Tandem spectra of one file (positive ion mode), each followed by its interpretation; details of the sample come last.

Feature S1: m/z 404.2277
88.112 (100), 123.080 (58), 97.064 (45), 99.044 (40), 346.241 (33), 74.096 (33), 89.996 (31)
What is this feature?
Ion formula probably C19H34NO8+. A better scan would help confirm this. The spectrum may be mixed. It comes off at 28.7 min. CE 30.
Peaks:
74.096 C4H12N+
88.112 C5H14N+
97.064 C6H9O+
99.044 C5H7O2+
123.080 C8H11O+

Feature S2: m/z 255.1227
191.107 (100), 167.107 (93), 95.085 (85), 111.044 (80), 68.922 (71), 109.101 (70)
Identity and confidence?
Ion formula probably C13H19O5+. A better scan would help confirm this. The spectrum may be mixed. It comes off at 28.7 min. CE 30.
Peaks:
95.085 C7H11+
109.101 C8H13+
111.044 C6H7O2+
167.107 C10H15O2+ (loss of C3H4O3)
191.107 C12H15O2+ (loss of CH2O2 + H2O)

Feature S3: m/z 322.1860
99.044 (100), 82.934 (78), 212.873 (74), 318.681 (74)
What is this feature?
Ion formula probably C14H28NO7+. A better scan would help confirm this. Much of the strong signal is not assigned to this ion. It comes off at 28.7 min. CE 30.

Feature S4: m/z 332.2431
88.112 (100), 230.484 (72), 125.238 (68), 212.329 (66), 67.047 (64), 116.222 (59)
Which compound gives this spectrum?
Ion formula probably C17H34NO5+. A better scan would help confirm this. Much of the strong signal is not assigned to this ion. The spectrum may be mixed. It comes off at 28.7 min. CE 30.

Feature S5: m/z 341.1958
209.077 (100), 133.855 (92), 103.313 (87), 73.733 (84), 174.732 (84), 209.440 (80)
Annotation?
Ion formula probably C18H29O6+. A better scan would help confirm this. Much of the strong signal is not assigned to this ion. It comes off at 28.7 min. CE 30.

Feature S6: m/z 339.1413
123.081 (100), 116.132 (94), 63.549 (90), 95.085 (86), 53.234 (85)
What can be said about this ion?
Composition C15H24NaO7+; not identified further. This ion alone may not settle the call. Much of the strong signal is not assigned to this ion. The spectrum may be mixed. It comes off at 28.7 min. CE 30.

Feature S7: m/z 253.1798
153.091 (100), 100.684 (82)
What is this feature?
Composition C15H25O3+; not identified further. A better scan would help confirm this. The spectrum may be mixed. It comes off at 28.7 min. CE 30.
Peaks:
153.091 C9H13O2+

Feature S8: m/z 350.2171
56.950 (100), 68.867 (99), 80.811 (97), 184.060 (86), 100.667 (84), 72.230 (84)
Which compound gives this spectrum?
Composition C16H32NO7+; not identified further. A better scan would help confirm this. Much of the strong signal is not assigned to this ion. It comes off at 28.7 min. CE 30.

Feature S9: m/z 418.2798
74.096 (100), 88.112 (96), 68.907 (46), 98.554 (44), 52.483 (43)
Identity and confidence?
Composition C21H40NO7+; not identified further. A better scan would help confirm this. The spectrum may be mixed. It comes off at 28.7 min. CE 30.
Peaks:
74.096 C4H12N+
88.112 C5H14N+

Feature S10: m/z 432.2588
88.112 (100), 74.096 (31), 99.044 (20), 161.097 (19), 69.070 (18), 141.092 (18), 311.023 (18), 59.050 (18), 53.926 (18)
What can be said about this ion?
Ion formula probably C21H38NO8+. A better scan would help confirm this. The spectrum may be mixed. It comes off at 28.7 min. CE 30.
Peaks:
69.070 C5H9+
74.096 C4H12N+
88.112 C5H14N+
99.044 C5H7O2+

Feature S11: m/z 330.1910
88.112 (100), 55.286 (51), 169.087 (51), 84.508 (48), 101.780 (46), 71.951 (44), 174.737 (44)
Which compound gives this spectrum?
Composition C16H28NO6+; not identified further. A better scan would help confirm this. Much of the strong signal is not assigned to this ion. The spectrum may be mixed. It comes off at 28.7 min. CE 30.

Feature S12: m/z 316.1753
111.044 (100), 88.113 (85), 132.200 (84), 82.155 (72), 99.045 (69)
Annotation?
Composition C15H26NO6+; not identified further. The spectrum may be mixed. It comes off at 28.7 min. CE 30.
Peaks:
88.113 C5H14N+
99.045 C5H7O2+
111.044 C6H7O2+

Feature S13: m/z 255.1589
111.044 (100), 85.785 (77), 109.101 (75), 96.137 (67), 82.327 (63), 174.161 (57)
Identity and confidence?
Composition C14H23O4+; not identified further. The spectrum may be mixed. It comes off at 28.7 min. CE 30.

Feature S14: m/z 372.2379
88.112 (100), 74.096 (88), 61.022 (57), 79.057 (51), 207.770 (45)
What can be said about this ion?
Ion formula probably C19H34NO6+. The spectrum may be mixed. It comes off at 28.8 min. CE 30.
Peaks:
74.096 C4H12N+
88.112 C5H14N+

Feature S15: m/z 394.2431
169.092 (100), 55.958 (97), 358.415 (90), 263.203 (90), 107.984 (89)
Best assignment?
Ion formula probably C18H36NO8+. This ion alone may not settle the call. Much of the strong signal is not assigned to this ion. It comes off at 28.8 min. CE 30.

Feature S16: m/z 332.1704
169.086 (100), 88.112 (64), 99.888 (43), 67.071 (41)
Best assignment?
Ion formula probably C15H26NO7+. A better scan would help confirm this. The spectrum may be mixed. It comes off at 28.8 min. CE 30.
Peaks:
88.112 C5H14N+
169.086 C9H13O3+

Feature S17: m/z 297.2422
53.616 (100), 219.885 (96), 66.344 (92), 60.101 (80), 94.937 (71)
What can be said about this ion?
Composition C18H33O3+; not identified further. A better scan would help confirm this. Much of the strong signal is not assigned to this ion. The spectrum may be mixed. It comes off at 28.8 min. CE 30.

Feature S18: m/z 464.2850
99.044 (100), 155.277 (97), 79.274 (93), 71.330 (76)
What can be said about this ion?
Ion formula probably C22H42NO9+. A better scan would help confirm this. Much of the strong signal is not assigned to this ion. It comes off at 28.8 min. CE 30.

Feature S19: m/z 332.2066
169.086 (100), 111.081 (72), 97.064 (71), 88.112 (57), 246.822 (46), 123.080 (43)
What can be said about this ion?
Ion formula probably C16H30NO6+. A better scan would help confirm this. It comes off at 28.8 min. CE 30.
Peaks:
88.112 C5H14N+
97.064 C6H9O+
111.081 C7H11O+
123.080 C8H11O+
169.086 C9H13O3+

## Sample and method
Source: Caenorhabditis elegans
Instrument: Thermo Orbitrap ID-X Tribrid
Medium: NGM plates with OP50, 51 mM NaCl
Time: day 1 adult
Material: whole worms (day 1 adults)
Genotype: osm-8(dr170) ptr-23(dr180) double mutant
Method: positive mode lipidomics, C18
Sample metadata: sample source: C.Elegans tissue
Data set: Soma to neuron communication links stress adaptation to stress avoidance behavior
